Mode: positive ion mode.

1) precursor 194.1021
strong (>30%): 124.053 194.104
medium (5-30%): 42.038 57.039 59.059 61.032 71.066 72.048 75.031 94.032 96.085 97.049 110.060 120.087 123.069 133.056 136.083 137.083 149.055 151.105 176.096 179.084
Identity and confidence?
Candidate ion formulas, none certain: C7H16NO5+ 0.17. Eluted at 84 s.

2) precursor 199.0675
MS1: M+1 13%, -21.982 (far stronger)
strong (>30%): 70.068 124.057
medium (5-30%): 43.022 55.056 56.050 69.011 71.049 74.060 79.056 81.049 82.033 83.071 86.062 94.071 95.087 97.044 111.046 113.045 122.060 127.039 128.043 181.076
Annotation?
Fragments with one fitting formula: 86.062 C4H8NO+, 74.060 C3H8NO+, 56.050 C3H6N+. Eluted at 84 s.

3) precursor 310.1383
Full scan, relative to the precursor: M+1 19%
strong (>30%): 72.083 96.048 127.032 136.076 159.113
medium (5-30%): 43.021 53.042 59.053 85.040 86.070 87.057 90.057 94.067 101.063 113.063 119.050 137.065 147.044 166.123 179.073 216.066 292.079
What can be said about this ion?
Fragments with one fitting formula: 94.067 C6H8N+, 87.057 C3H7N2O+, 85.040 C3H5N2O+. Eluted at 85 s.

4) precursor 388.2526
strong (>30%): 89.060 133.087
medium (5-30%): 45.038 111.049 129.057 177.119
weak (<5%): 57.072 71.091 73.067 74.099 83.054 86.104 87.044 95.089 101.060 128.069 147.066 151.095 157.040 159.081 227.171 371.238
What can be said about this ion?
Tentative composition C16H38NO9+. This spectrum alone may not be enough to confirm it. Confidence 0.58. Eluted at 85 s.
Candidates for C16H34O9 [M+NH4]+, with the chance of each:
- Octaethylene glycol, OCCOCCOCCOCCOCCOCCOCCOCCO (37%)
- none of these (63%)
Peaks:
- m/z 133.087 C6H13O3+
- m/z 129.057 C6H9O3+
- m/z 101.060 C5H9O2+
- m/z 89.060 C4H9O2+
- m/z 87.044 C4H7O2+

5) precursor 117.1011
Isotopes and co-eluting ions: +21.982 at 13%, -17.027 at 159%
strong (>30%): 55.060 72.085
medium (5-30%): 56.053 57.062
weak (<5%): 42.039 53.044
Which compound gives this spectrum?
The ion is C5H13N2O+. Much of the strong signal is not assigned to this ion. Eluted at 85 s.

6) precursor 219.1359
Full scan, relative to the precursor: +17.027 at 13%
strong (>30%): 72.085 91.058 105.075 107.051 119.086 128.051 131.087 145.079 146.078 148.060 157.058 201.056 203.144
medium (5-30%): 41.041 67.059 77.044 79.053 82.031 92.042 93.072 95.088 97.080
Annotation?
Fragments with one fitting formula: 93.072 C7H9+. Eluted at 85 s.

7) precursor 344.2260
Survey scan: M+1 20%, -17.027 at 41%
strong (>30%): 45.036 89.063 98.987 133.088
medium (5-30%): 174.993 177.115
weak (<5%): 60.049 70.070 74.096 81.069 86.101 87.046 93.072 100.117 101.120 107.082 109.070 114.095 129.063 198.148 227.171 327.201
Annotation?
Tentative composition C14H34NO8+. This spectrum alone may not be enough to confirm it. Much of the strong signal is not assigned to this ion. Eluted at 85 s.

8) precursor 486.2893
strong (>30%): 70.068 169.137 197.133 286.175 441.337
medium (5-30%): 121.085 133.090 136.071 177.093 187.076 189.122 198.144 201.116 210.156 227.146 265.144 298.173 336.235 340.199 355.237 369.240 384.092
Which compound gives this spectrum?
Tentative composition C22H40N5O7+. This scan alone may not settle the call. Confidence 0.73. Eluted at 85 s.
Peaks:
- m/z 355.237 C17H31N4O4+
- m/z 340.199 C15H26N5O4+
- m/z 298.173 C9H24N5O6+
- m/z 286.175 C8H24N5O6+
- m/z 227.146 C16H19O+
- m/z 197.133 C15H17+
- m/z 177.093 C11H13O2+
- m/z 136.071 C3H10N3O3+

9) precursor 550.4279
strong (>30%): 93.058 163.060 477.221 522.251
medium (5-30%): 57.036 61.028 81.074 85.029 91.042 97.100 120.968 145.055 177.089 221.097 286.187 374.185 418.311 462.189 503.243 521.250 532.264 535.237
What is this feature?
Fragments with one fitting formula: 97.100 C7H13+, 61.028 C2H5O2+. The spectrum may be mixed. Eluted at 85 s.

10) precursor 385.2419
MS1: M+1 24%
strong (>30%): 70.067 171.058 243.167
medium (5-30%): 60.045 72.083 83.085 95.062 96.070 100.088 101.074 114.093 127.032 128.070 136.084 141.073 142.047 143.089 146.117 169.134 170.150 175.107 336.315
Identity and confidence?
Fragments with one fitting formula: 95.062 C5H7N2+, 83.085 C6H11+, 72.083 C4H10N+, 70.067 C4H8N+, 60.045 C2H6NO+. Eluted at 86 s.

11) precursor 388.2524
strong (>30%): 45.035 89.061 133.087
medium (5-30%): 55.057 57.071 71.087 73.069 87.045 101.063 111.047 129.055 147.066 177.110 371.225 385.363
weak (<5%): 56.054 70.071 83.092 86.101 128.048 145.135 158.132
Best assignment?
[M+NH4]+ of C16H34O9; best candidate, uncertain: Octaethylene glycol, OCCOCCOCCOCCOCCOCCOCCOCCO. Confidence 0.52. Eluted at 86 s.
Candidates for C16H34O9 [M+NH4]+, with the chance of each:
- Octaethylene glycol, OCCOCCOCCOCCOCCOCCOCCOCCO (52%)
- none of these (48%)
Peaks:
- m/z 147.066 C6H11O4+
- m/z 133.087 C6H13O3+
- m/z 129.055 C6H9O3+
- m/z 89.061 C4H9O2+
- m/z 87.045 C4H7O2+
- m/z 71.087 C5H11+
- m/z 57.071 C4H9+

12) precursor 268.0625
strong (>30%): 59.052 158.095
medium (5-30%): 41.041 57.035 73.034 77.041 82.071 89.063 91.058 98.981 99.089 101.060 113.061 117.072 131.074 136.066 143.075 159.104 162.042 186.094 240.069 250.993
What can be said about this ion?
Neutral losses: CO to 240.069. Fragments with one fitting formula: 57.035 C3H5O+. Eluted at 88 s.

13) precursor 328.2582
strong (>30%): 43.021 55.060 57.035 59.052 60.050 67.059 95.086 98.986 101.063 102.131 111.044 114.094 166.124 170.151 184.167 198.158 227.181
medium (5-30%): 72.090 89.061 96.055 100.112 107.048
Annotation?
Fragments with one fitting formula: 100.112 C6H14N+, 95.086 C7H11+, 89.061 C4H9O2+, 57.035 C3H5O+. Eluted at 88 s.

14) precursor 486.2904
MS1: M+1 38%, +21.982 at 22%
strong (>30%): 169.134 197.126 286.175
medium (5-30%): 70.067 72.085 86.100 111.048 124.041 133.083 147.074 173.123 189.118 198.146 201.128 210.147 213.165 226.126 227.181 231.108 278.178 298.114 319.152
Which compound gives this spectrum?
Tentative composition C22H40N5O7+. This scan alone may not settle the call. Confidence 0.73. Eluted at 88 s.
Peaks:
- m/z 319.152 C13H23N2O7+
- m/z 286.175 C8H24N5O6+
- m/z 278.178 C16H24NO3+
- m/z 227.181 C17H23+
- m/z 226.126 C15H16NO+
- m/z 213.165 C16H21+
- m/z 210.147 C7H20N3O4+
- m/z 201.128 C14H17O+
- m/z 197.126 C5H17N4O4+
- m/z 124.041 C6H6NO2+
- m/z 70.067 C4H8N+

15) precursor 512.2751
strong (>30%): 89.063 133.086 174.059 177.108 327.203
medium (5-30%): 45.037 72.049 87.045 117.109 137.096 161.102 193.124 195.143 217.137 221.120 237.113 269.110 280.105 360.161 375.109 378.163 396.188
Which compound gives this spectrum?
Fragments with one fitting formula: 87.045 C4H7O2+. The spectrum may be mixed. Eluted at 88 s.

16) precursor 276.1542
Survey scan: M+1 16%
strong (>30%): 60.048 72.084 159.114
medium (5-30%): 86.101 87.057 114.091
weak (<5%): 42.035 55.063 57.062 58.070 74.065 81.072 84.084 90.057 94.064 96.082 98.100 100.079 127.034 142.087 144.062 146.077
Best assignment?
Likely formula C11H21N3O5 ([M+H]+, ion C11H22N3O5+). Much of the strong signal is not assigned to this ion. Eluted at 88 s.

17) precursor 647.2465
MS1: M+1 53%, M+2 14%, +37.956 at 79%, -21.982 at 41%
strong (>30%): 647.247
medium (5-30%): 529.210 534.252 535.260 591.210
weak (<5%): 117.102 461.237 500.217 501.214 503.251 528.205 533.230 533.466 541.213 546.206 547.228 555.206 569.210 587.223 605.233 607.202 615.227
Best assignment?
Neutral losses: CH4O to 615.227, C6H6 to 569.210. Fragments with one fitting formula: 117.102 C5H13N2O+. Eluted at 88 s.

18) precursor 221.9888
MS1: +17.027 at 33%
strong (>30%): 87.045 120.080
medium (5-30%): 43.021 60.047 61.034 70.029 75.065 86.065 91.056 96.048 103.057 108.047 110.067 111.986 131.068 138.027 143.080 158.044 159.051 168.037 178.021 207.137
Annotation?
Unknown. Eluted at 89 s.

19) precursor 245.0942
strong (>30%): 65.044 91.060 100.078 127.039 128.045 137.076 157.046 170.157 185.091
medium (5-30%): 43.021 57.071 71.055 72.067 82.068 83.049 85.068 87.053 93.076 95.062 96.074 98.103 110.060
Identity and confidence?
Fragments with one fitting formula: 100.078 C5H10NO+, 95.062 C5H7N2+, 57.071 C4H9+. Eluted at 89 s.

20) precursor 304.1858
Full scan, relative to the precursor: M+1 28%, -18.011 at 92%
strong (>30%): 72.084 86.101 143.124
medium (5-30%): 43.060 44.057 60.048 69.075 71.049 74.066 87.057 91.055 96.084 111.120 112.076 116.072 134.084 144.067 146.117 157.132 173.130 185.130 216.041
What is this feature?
Tentative composition C13H26N3O5+. This spectrum alone may not be enough to confirm it. Much of the strong signal is not assigned to this ion. Eluted at 89 s.

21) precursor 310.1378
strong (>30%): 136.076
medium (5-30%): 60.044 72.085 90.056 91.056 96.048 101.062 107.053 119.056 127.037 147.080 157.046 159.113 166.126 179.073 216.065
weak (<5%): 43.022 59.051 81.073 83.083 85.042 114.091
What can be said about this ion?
Fragments with one fitting formula: 90.056 C3H8NO2+, 60.044 C2H6NO+. Candidate ion formulas, none certain: C14H20N3O5+ 0.21. Eluted at 89 s.

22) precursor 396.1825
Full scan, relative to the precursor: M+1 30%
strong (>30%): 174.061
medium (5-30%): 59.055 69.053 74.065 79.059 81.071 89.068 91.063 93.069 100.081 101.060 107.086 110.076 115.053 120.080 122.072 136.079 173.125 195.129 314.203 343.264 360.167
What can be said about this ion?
Neutral losses: 2 H2O to 360.167. Fragments with one fitting formula: 81.071 C6H9+. Eluted at 89 s.

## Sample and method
Sample origin: Haliotis discus hannai
Mass spectrometer: ABI Sciex 5600 TripleTOF
Treatment: 31 °C acute heat for 3 hours
Acclimation: 30 °C for 62 days
Material: hepatopancreas
Method: positive ion mode, HILIC
This injection: heat exposure: group H exposure to 31°C for 3hours; chromatography: HILIC; Acquity UPLC BEH Amide (100 x 2.1mm, 1.7µm)
Title: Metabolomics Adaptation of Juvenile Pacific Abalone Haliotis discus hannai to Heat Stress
